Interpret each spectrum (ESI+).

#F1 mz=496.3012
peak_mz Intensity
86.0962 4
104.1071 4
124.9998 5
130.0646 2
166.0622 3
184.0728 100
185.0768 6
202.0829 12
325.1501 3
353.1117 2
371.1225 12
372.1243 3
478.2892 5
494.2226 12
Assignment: A weak lead: PC 15:0, C23H46NO8P, [M+H]+. Observed at 4.2 min.
Annotated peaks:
- 86.0962 C5H12N+
- 104.1071 C5H14NO+
- 124.9998 C2H6O4P+
- 184.0728 C5H15NO4P+
- 202.0829 C5H17NO5P+
- 478.2892 C23H45NO7P+ (loss of H2O)

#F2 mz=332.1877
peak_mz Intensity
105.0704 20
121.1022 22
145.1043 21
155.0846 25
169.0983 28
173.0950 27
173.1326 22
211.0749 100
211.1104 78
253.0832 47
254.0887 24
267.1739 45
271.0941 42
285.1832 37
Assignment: Probably not a sample metabolite as such: calcium adduct ion, CaC18H30NO2+. Observed at 4.2 min.

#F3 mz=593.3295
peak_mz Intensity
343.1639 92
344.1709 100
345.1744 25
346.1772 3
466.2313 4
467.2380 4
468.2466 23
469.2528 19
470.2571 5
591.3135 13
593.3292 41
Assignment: Likely formula C33H44N4O6 ([M+H]+, ion C33H45N4O6+). Likely class: Tetrapyrroles and derivatives. Observed at 4.3 min.
Annotated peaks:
- 467.2380 C28H35O6+
- 469.2528 C28H37O6+
- 593.3292 C33H45N4O6+ (precursor)
Chance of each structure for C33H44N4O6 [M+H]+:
- CCC1=C(C)C(=O)NC1CC1=NC(=Cc2[nH]c(CC3NC(=O)C(CC)C3C)c(C)c2CCC(=O)O)C(CCC(=O)O)=C1C (in silico) (12%)
- CCC=C(C)C(Cc1[nH]c(C=C2N=C(CC3NC(=O)C(C)=C3CC)C(C)=C2CCC(=O)O)c(CCC(=O)O)c1C)NC=O (4%)
- other (84%)

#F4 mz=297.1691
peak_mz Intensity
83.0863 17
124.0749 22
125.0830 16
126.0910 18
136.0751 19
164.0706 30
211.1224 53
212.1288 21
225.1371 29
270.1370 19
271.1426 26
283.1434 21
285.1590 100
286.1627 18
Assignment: Fragments with one fitting formula: 83.0863 C6H11+. Observed at 4.3 min.

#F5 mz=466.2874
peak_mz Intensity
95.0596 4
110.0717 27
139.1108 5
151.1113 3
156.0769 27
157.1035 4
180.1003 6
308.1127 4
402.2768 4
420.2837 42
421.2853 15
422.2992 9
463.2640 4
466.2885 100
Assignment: Best ion formula, uncertain: C24H40N3O6+. Observed at 4.3 min.
Annotated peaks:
- 95.0596 C5H7N2+
- 110.0717 C5H8N3+
- 139.1108 C9H15O+
- 151.1113 C10H15O+
- 156.0769 C6H10N3O2+
- 180.1003 C10H14NO2+
- 308.1127 C15H18NO6+
- 402.2768 C23H36N3O3+ (loss of CH2O2 + H2O)
- 420.2837 C23H38N3O4+ (loss of CH2O2)
- 422.2992 C23H40N3O4+ (loss of CO2)
- 466.2885 C24H40N3O6+ (precursor)

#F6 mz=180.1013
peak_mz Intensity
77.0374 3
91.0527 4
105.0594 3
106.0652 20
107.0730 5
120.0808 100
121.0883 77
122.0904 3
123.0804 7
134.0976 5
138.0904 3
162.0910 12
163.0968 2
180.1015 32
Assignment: Best ion formula, uncertain: C10H14NO2+. A better scan would help confirm this. Observed at 4.3 min.
Annotated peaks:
- 91.0527 C7H7+ (loss of C3H7NO2)
- 106.0652 C7H8N+ (loss of C3H6O2)
- 120.0808 C8H10N+ (loss of C2H4O2)
- 123.0804 C8H11O+ (loss of C2H3NO)
- 134.0976 C9H12N+ (loss of CH2O2)
- 162.0910 C10H12NO+ (loss of H2O)
- 180.1015 C10H14NO2+ (precursor)

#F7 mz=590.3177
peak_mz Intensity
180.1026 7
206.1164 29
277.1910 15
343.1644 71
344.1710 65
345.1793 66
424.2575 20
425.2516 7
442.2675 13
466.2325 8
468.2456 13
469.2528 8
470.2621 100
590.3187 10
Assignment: Likely formula C34H43N3O6 ([M+H]+, ion C34H44N3O6+). A better scan would help confirm this. Observed at 4.3 min.
Annotated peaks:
- 180.1026 C10H14NO2+
- 206.1164 C12H16NO2+
- 345.1793 C19H25N2O4+
- 468.2456 C26H34N3O5+
- 469.2528 C28H37O6+
- 590.3187 C34H44N3O6+ (precursor)
Chance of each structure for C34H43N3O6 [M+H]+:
- O=C(CCc1ccc(O)cc1)NCCCCN(CCCNC(=O)CCc1ccc(O)cc1)C(=O)CCc1ccc(O)cc1 (in silico) (16%)
- other (84%)

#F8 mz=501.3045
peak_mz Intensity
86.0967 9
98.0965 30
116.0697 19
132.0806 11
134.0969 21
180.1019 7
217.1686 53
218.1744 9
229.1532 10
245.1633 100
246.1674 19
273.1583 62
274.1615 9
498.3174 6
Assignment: Fragments with one fitting formula: 116.0697 C5H10NO2+, 98.0965 C6H12N+, 86.0967 C5H12N+. Observed at 4.5 min.

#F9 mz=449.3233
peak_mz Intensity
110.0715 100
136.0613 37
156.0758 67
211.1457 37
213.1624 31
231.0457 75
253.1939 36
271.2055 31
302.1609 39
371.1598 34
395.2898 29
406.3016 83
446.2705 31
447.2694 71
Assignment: Best ion formula, uncertain: C27H45O5+. A better scan would help confirm this. Observed at 4.5 min.

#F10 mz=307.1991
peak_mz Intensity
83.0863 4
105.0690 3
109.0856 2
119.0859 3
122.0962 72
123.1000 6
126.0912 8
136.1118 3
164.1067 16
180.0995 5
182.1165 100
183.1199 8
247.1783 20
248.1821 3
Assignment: Best ion formula, uncertain: C17H27N2O3+. Observed at 4.5 min.
Annotated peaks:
- 122.0962 C8H12N+
- 126.0912 C7H12NO+
- 164.1067 C10H14NO+
- 180.0995 C10H14NO2+
- 182.1165 C10H16NO2+
- 247.1783 C15H23N2O+ (loss of C2H4O2)

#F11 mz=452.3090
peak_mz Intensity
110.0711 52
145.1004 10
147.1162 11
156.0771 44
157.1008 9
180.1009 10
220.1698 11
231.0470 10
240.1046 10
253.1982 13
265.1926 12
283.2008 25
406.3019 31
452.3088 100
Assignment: Best ion formula, uncertain: C24H42N3O5+. Observed at 4.5 min.
Annotated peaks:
- 110.0711 C5H8N3+
- 145.1004 C11H13+
- 147.1162 C11H15+
- 156.0771 C6H10N3O2+
- 157.1008 C12H13+
- 180.1009 C10H14NO2+
- 220.1698 C14H22NO+
- 265.1926 C15H25N2O2+
- 283.2008 C15H27N2O3+
- 406.3019 C23H40N3O3+ (loss of CH2O2)
- 452.3088 C24H42N3O5+ (precursor)
Chance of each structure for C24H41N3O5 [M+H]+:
- O=C(O)CCCCCCCCCCCCCCCCC(=O)NC(Cc1cnc[nH]1)C(=O)O (in silico) (12%)
- other (88%)

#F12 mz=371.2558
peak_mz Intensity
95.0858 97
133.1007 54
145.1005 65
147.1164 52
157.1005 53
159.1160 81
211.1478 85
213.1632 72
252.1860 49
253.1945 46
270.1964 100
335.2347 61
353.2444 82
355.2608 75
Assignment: The ion is C24H35O3+. Likely class: Steroids and steroid derivatives. A better scan would help confirm this. Observed at 4.5 min.
Annotated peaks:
- 95.0858 C7H11+
- 133.1007 C10H13+
- 145.1005 C11H13+
- 147.1164 C11H15+
- 157.1005 C12H13+
- 159.1160 C12H15+
- 211.1478 C16H19+
- 213.1632 C16H21+
- 253.1945 C19H25+
- 335.2347 C24H31O+ (loss of 2 H2O)
- 353.2444 C24H33O2+ (loss of H2O)

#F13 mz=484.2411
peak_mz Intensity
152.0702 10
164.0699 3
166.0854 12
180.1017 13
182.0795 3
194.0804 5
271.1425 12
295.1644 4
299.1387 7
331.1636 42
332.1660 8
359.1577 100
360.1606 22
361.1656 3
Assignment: Best ion formula, uncertain: C26H34N3O6+. Observed at 4.6 min.
Annotated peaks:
- 152.0702 C8H10NO2+
- 166.0854 C9H12NO2+
- 180.1017 C10H14NO2+
- 194.0804 C10H12NO3+
- 271.1425 C16H19N2O2+
- 295.1644 C15H23N2O4+
- 299.1387 C17H19N2O3+
- 331.1636 C18H23N2O4+
- 359.1577 C19H23N2O5+

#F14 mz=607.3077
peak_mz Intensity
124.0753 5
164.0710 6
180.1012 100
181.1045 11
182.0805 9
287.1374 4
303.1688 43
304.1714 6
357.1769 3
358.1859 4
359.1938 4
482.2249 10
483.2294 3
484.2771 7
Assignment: Likely formula C33H42N4O7 ([M+H]+, ion C33H43N4O7+). Observed at 4.6 min.
Annotated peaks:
- 124.0753 C7H10NO+
- 164.0710 C9H10NO2+
- 180.1012 C10H14NO2+
- 182.0805 C9H12NO3+
- 482.2249 C26H32N3O6+
- 484.2771 C27H38N3O5+

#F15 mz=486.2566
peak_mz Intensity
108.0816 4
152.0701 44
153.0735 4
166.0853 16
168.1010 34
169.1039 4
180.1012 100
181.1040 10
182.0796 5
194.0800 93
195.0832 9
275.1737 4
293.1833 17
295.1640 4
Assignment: Likely formula C26H35N3O6 ([M+H]+, ion C26H36N3O6+). Observed at 4.6 min.
Annotated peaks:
- 152.0701 C8H10NO2+
- 166.0853 C9H12NO2+
- 168.1010 C9H14NO2+
- 180.1012 C10H14NO2+
- 182.0796 C9H12NO3+
- 194.0800 C10H12NO3+
- 275.1737 C16H23N2O2+
- 293.1833 C16H25N2O3+
- 295.1640 C15H23N2O4+
Chance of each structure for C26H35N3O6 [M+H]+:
- CCC1C(=O)NC(Cc2[nH]c(Cc3[nH]c(C=O)c(C)c3CCC(=O)O)c(CCC(=O)O)c2C)C1C (in silico) (12%)
- other (88%)

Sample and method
Organism: Mus musculus
Instrument: maXis
Preparation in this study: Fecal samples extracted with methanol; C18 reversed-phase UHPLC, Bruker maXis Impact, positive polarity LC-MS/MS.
Sample metadata: extract: methanol; method: C18 RP-UHPLC, positive mode, maXis Impact; material: feces
Project: SEED Mouse Fecal
MassIVE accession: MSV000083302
